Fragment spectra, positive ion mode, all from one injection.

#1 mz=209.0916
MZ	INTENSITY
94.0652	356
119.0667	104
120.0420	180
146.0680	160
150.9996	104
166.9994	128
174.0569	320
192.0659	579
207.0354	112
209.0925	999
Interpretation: Ion C10H13N2O3+, likely [M+H]+ of C10H12N2O3; structure open. Retention 1.0 min.

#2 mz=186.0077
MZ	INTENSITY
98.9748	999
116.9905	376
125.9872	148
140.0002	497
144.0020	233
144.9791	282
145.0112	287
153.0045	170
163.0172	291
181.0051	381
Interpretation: Probably not a sample metabolite as such: calcium adduct ion, CaC6H7N2ONa+. This scan alone may not settle the call. Retention 1.0 min.

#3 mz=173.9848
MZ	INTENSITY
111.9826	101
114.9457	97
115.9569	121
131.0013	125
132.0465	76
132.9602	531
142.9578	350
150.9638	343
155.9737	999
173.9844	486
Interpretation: Reads as inorganic or metal-containing ion. Retention 0.8 min.

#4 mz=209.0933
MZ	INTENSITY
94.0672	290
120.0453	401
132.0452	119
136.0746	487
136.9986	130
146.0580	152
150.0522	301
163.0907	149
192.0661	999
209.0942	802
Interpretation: Losses from the precursor: NH3 to 192.0661. Retention 1.0 min.

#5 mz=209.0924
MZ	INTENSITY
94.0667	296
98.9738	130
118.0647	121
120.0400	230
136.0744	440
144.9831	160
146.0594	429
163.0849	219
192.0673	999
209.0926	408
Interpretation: The ion is C10H13N2O3+. This scan alone may not settle the call. Retention 1.1 min.

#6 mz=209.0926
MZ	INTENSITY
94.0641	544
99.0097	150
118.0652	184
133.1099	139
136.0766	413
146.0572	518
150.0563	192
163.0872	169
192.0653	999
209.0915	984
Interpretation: The ion is C10H13N2O3+. This scan alone may not settle the call. Retention 1.1 min.

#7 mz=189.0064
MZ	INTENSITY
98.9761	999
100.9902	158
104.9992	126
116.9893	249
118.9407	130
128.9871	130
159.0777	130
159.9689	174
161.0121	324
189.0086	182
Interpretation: Losses from the precursor: CO to 161.0121. Retention 0.8 min.

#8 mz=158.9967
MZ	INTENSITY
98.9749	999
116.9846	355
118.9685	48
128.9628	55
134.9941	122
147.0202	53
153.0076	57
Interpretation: Reads as inorganic or metal-containing ion. Retention 1.1 min.

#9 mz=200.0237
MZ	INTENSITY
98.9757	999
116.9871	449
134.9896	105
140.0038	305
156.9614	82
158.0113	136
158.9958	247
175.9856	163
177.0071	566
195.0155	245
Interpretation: Probably not a sample metabolite as such: calcium adduct ion, CaC6H10NO4+. Retention 1.2 min.

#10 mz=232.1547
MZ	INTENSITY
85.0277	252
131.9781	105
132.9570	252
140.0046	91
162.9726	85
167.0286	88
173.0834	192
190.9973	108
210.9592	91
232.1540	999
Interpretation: The ion is C11H22NO4+. This scan alone may not settle the call. Retention 1.3 min.

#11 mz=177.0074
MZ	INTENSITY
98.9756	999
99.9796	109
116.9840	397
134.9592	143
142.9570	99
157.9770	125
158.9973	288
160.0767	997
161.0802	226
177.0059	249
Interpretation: Reads as inorganic or metal-containing ion. This scan alone may not settle the call. Retention 1.1 min.

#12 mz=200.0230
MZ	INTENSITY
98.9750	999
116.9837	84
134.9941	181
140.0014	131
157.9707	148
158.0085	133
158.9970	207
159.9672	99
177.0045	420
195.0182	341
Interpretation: Probably not a sample metabolite as such: calcium adduct ion, CaC6H10NO4+. Retention 1.1 min.

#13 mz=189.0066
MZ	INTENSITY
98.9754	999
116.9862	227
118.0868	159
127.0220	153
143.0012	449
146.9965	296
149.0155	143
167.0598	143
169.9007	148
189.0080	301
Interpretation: Reads as metal adduct ion. Retention 0.8 min.

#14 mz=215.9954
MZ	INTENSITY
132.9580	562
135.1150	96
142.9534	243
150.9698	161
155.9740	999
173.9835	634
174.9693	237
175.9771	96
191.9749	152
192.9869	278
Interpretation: Reads as inorganic or metal-containing ion. Retention 1.1 min.

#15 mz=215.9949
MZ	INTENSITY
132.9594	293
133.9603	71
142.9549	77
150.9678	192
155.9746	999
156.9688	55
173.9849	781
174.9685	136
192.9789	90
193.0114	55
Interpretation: Reads as inorganic or metal-containing ion. Retention 1.1 min.

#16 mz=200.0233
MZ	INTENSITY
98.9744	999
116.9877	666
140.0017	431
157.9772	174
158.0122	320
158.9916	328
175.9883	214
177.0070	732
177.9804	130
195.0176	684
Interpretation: Probably not a sample metabolite as such: calcium adduct ion, CaC6H10NO4+. Retention 1.2 min.

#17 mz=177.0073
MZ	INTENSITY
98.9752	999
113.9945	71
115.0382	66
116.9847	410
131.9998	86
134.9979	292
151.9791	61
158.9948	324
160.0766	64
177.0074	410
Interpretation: Reads as inorganic or metal-containing ion. Retention 1.1 min.

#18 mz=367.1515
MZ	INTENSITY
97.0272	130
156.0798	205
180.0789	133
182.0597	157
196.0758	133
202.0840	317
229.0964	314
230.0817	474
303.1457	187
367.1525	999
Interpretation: No annotation. Retention 1.3 min.

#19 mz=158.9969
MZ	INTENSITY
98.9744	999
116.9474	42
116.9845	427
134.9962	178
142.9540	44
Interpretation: Reads as inorganic or metal-containing ion. Retention 1.2 min.

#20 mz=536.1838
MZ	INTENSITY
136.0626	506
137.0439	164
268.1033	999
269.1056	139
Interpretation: Ranked ion formulas (unconfirmed): C17H35N3O14P+ (score 0.11, explains 90%). Retention 1.1 min.

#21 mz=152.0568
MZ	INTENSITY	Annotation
127.9993	68
128.9887	88
129.9951	119
132.9549	81
135.0294	315	C5H3N4O+ loss of NH3
136.0384	146	C5H4N4O+•
152.0573	999	C5H6N5O+ precursor
Interpretation: The ion is C5H6N5O+. This scan alone may not settle the call. Retention 0.8 min.

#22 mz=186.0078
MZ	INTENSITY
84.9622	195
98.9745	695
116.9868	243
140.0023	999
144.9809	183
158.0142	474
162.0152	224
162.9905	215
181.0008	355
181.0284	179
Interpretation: Probably not a sample metabolite as such: calcium adduct ion, CaC6H7N2ONa+. Retention 0.9 min.

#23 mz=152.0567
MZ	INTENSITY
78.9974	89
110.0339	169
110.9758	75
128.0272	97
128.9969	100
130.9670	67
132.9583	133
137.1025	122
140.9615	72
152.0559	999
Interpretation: The ion is C5H6N5O+. This scan alone may not settle the call. Retention 0.9 min.

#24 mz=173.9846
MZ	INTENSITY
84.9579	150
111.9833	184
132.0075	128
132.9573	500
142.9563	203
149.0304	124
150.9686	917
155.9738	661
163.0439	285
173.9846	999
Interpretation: Reads as inorganic or metal-containing ion. Retention 0.8 min.

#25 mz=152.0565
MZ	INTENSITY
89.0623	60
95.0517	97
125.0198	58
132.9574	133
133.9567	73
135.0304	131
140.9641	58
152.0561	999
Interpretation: The ion is C5H6N5O+. This scan alone may not settle the call. Retention 0.8 min.

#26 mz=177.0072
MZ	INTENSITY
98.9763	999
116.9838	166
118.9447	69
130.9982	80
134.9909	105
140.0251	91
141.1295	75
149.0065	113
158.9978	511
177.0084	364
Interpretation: Reads as inorganic or metal-containing ion. Retention 1.1 min.

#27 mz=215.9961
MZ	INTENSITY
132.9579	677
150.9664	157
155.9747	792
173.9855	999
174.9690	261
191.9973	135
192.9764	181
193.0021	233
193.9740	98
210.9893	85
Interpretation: Reads as inorganic or metal-containing ion. Retention 1.0 min.

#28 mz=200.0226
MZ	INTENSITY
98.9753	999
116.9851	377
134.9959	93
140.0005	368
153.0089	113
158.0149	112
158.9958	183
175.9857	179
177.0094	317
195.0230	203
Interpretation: Probably not a sample metabolite as such: calcium adduct ion, CaC6H10NO4+. Retention 1.2 min.

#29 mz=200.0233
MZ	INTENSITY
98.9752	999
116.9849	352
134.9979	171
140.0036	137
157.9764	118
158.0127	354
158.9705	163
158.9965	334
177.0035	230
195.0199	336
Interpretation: Probably not a sample metabolite as such: calcium adduct ion, CaC6H10NO4+. Retention 1.2 min.

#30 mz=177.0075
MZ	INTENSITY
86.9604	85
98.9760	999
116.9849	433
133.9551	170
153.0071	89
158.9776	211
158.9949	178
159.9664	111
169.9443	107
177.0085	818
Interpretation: Reads as inorganic or metal-containing ion. Retention 1.1 min.

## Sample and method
Acquired on: maXis
Preparation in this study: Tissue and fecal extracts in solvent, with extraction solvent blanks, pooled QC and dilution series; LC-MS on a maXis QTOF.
Run type: pooled QC
Project: CalTech murine model autism study
Keywords: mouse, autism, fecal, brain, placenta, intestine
